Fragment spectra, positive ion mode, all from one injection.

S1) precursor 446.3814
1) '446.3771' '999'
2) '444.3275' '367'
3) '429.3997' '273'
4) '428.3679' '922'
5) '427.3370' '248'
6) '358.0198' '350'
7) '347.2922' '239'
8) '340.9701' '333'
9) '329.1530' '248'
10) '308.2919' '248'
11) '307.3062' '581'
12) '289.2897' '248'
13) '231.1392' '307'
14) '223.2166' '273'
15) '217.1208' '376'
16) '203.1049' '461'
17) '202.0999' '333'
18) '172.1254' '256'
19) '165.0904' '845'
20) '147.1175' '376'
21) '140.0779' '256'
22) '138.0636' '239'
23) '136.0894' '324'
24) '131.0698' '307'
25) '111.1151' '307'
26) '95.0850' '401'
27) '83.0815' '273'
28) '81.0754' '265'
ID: By mass alone: 147.1175 C11H15+, 95.0850 C7H11+. Eluted at 555 s.

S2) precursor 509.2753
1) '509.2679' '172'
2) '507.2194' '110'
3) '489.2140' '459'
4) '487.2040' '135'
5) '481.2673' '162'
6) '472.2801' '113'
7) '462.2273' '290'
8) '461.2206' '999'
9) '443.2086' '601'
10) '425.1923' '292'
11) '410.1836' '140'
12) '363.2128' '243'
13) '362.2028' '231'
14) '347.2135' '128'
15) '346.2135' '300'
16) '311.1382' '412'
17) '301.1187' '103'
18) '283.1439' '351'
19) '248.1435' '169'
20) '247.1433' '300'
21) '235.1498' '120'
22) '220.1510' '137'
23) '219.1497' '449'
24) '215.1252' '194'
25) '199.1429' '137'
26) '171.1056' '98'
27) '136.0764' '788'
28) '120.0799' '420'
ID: Best ion formula, uncertain: C28H37N4O5+. Class: Carboxylic acids and derivatives. (p = 0.63). Eluted at 282 s.
Fragment ions: m/z 120.0799 C8H10N+; m/z 136.0764 C8H10NO+; m/z 199.1429 C10H19N2O2+; m/z 219.1497 C13H19N2O+; m/z 247.1433 C14H19N2O2+; m/z 248.1435 C18H18N+; m/z 283.1439 C17H19N2O2+; m/z 301.1187 C16H17N2O4+; m/z 311.1382 C18H19N2O3+; m/z 363.2128 C19H29N3O4+•; m/z 410.1836 C26H24N3O2+ loss of C2H13NO3; m/z 425.1923 C23H27N3O5+•; m/z 443.2086 C26H27N4O3+ loss of C2H10O2

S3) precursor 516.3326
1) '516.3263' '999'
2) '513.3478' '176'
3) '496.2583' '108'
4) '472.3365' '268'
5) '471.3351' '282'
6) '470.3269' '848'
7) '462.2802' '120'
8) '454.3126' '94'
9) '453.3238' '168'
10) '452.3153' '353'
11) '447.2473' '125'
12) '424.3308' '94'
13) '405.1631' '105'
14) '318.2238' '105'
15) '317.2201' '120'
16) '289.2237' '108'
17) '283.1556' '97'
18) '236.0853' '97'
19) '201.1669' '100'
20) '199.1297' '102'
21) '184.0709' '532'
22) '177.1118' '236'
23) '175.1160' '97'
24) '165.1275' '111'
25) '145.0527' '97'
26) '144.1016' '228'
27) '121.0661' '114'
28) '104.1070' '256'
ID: Losses from the precursor: CH2O2 to 470.3269, CH2O2 + H2O to 452.3153. By mass alone: 165.1275 C11H17O+, 104.1070 C5H14NO+. Possible markers: 104.1070 (choline). Eluted at 321 s.

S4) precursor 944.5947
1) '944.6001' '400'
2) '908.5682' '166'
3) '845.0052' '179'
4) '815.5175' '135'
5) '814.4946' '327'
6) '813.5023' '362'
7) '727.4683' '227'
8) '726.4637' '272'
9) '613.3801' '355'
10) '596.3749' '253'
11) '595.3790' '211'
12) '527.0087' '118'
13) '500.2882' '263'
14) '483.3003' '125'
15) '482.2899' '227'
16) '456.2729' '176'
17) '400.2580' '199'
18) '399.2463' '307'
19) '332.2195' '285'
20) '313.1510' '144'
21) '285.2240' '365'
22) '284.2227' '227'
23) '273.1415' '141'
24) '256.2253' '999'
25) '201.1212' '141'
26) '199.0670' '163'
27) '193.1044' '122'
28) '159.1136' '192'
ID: Losses from the precursor: 2 H2O to 908.5682. Eluted at 339 s.

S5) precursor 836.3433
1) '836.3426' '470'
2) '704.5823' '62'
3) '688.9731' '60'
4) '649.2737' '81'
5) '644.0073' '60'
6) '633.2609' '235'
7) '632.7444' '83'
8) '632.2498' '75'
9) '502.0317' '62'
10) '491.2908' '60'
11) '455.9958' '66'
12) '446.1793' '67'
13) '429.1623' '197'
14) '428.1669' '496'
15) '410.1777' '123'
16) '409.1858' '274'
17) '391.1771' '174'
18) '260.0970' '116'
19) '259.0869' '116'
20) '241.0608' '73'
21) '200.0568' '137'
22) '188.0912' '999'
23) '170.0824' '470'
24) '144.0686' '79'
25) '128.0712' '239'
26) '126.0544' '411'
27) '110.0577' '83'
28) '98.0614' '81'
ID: Losses from the precursor: C8H13NO5 to 633.2609. By mass alone: 128.0712 C6H10NO2+. Eluted at 119 s.

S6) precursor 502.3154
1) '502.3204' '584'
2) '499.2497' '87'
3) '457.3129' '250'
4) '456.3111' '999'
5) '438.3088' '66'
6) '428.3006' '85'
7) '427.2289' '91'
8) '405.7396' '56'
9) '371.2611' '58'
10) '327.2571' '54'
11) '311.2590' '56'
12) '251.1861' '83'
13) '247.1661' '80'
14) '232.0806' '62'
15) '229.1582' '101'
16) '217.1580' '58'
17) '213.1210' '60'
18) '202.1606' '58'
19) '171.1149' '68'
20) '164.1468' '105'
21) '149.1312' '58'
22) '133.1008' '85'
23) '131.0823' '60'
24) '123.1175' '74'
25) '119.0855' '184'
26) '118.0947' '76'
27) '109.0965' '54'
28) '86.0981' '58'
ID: Losses from the precursor: CH2O2 to 456.3111. By mass alone: 133.1008 C10H13+, 123.1175 C9H15+, 119.0855 C9H11+. Eluted at 318 s.

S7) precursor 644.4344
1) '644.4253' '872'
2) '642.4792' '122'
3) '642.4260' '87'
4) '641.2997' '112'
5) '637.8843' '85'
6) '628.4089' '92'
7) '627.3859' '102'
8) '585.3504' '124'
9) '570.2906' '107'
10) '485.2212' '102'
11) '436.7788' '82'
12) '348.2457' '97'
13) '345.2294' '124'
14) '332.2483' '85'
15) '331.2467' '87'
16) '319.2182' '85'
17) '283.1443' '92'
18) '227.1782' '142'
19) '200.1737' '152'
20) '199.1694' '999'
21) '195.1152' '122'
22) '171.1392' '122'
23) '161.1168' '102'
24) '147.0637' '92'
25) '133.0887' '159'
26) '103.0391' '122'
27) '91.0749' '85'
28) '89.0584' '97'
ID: By mass alone: 103.0391 C4H7O3+, 91.0749 C4H11O2+. Eluted at 338 s.

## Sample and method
Species: Homo sapiens
Acquired on: maXis
Study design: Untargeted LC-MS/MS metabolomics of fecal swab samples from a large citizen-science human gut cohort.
Material: feces
Extract: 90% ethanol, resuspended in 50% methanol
Dataset: AmericanGut3K dataset
Tags: Fecal
